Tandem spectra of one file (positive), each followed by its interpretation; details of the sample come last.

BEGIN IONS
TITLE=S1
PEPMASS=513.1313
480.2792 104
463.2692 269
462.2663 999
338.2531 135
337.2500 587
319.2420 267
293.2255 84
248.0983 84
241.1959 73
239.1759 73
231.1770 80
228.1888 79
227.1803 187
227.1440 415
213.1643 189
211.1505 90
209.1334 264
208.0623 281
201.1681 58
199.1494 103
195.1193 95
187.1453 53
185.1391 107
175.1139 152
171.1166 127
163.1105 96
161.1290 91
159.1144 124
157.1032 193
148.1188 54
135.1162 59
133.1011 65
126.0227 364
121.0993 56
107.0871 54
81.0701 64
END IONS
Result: By mass alone: 171.1166 C13H15+, 161.1290 C7H17N2O2+, 133.1011 C10H13+, 81.0701 C6H9+. Formula: undetermined. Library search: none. tR 264 s.

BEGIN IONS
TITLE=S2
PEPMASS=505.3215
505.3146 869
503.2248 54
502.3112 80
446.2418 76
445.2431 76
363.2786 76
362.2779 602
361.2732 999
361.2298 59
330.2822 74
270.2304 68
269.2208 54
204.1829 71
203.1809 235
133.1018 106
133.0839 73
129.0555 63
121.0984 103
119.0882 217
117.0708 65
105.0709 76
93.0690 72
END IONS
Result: By mass alone: 133.1018 C10H13+, 129.0555 C6H9O3+. Formula: undetermined. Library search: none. tR 369 s.

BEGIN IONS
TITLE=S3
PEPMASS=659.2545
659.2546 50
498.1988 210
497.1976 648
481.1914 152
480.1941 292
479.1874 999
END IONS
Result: Losses from the precursor: C6H10O5 to 497.1976, C6H12O6 to 479.1874. Formula: undetermined. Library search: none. tR 366 s.

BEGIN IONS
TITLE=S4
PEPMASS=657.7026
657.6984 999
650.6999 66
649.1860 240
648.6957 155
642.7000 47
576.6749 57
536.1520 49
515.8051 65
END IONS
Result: Reads as inorganic or metal-containing ion. tR 226 s.

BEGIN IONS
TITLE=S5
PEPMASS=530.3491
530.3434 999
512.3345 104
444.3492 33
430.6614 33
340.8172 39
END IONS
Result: Ion formula probably C29H49NNaO6+. tR 333 s.
Candidates for C29H49NO6 [M+Na]+, with the chance of each: Val-CA, CC(C)C(NC(=O)CCC(C)C1CCC2C3C(O)CC4CC(O)CCC4(C)C3CC(O)C12C)C(=O)O (0.11); something else (0.89)
Fragment ions: 530.3434 C29H49NNaO6+ precursor; 512.3345 C29H47NNaO5+; 444.3492 C28H46NO3+

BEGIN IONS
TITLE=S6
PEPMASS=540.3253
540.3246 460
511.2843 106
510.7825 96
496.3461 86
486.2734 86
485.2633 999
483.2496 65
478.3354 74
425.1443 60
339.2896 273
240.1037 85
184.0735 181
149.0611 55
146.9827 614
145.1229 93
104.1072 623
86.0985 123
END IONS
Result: By mass alone: 145.1229 C8H17O2+, 104.1072 C5H14NO+. Possible markers: 104.1072 (choline). Formula: undetermined. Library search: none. tR 391 s.

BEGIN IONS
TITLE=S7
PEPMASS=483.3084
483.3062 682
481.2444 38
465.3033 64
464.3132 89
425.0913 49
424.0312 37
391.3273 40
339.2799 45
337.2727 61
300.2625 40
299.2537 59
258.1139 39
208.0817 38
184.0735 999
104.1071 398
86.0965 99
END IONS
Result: By mass alone: 104.1071 C5H14NO+, 86.0965 C5H12N+. Possible markers: 104.1071 (choline). Formula: undetermined. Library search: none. tR 369 s.

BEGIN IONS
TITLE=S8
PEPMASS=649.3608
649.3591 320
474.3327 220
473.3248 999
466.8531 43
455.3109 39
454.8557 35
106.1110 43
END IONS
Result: Ion formula probably C33H54NaO11+. tR 316 s.
Fragment ions: 649.3591 C33H54NaO11+ precursor; 474.3327 C27H47NaO5+•; 473.3248 C27H46NaO5+

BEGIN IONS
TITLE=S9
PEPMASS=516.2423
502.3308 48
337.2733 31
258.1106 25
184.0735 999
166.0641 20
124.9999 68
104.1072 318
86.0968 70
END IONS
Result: By mass alone: 104.1072 C5H14NO+, 86.0968 C5H12N+. Possible markers: 104.1072 (choline). Formula: undetermined. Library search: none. tR 375 s.

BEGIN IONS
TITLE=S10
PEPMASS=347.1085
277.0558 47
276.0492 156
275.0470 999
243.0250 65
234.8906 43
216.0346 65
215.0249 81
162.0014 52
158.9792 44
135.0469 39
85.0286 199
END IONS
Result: C17H19N2O4S+; most likely C17H18N2O4S as [M+H]+. No structure assigned. tR 336 s.

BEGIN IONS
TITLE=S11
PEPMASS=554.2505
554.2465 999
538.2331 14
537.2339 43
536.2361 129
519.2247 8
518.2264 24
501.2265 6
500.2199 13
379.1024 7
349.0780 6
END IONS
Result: Losses from the precursor: H2O to 536.2361, 2 H2O to 518.2264. Formula: undetermined. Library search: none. tR 264 s.

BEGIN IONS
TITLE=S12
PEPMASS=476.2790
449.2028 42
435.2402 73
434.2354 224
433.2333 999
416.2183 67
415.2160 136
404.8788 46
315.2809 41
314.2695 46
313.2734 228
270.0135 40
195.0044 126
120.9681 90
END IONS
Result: A weak lead: LPE 16:0, C21H44NO7P, [M+Na]+. tR 386 s.
Fragment ions: 433.2333 C19H39NaO7P+; 314.2695 C18H36NO3+; 313.2734 C19H37O3+; 120.9681 C2H2O4P+

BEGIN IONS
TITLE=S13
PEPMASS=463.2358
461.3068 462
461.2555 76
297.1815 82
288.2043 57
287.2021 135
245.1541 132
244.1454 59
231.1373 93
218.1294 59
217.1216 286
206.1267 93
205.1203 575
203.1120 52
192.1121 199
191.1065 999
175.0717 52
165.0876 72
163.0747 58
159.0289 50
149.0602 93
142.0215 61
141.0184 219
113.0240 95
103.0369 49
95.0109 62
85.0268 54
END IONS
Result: Losses from the precursor: C6H8O6 to 287.2021. By mass alone: 141.0184 C6H5O4+, 113.0240 C5H5O3+. Formula: undetermined. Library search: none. tR 326 s.

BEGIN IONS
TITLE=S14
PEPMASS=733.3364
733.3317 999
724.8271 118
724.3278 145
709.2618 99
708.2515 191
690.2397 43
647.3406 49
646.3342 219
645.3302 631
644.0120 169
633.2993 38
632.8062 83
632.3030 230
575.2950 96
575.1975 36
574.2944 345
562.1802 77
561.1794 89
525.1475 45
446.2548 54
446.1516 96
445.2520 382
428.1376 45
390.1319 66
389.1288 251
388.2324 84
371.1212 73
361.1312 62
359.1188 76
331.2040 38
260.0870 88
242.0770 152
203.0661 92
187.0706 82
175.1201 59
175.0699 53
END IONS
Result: Tentative formulas, best first: C38H50N2NaO11+ (66% of fragment height). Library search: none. tR 194 s.

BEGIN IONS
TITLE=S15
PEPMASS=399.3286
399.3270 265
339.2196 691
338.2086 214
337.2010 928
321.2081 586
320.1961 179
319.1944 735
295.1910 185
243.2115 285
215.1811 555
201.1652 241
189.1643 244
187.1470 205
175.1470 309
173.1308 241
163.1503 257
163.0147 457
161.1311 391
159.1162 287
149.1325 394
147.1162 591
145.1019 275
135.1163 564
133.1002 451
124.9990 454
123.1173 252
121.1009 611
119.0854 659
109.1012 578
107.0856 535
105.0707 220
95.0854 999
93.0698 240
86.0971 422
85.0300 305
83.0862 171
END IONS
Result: By mass alone: 149.1325 C11H17+, 145.1019 C11H13+, 123.1173 C9H15+, 121.1009 C9H13+, 119.0854 C9H11+, 109.1012 C8H13+, 107.0856 C8H11+, 105.0707 C8H9+, 95.0854 C7H11+, 93.0698 C7H9+, 86.0971 C5H12N+, 83.0862 C6H11+. Possible markers: 86.0971 (leucine or isoleucine immonium). Formula: undetermined. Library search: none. tR 413 s.

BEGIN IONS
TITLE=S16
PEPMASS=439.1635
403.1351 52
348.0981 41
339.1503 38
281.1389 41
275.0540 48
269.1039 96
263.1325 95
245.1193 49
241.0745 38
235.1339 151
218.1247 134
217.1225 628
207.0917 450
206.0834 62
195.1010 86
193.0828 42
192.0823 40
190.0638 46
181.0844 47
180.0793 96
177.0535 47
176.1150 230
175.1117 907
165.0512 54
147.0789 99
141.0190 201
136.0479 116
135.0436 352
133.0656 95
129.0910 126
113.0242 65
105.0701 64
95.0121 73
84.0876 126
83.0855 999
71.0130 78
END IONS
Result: By mass alone: 141.0190 C6H5O4+, 129.0910 C7H13O2+, 113.0242 C5H5O3+, 105.0701 C8H9+, 83.0855 C6H11+, 71.0130 C3H3O2+. Formula: undetermined. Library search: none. tR 263 s.

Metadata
Organism or sample type: Homo sapiens
Instrument: maXis
Clinical group: inflammatory bowel disease
Material: blood serum
Title: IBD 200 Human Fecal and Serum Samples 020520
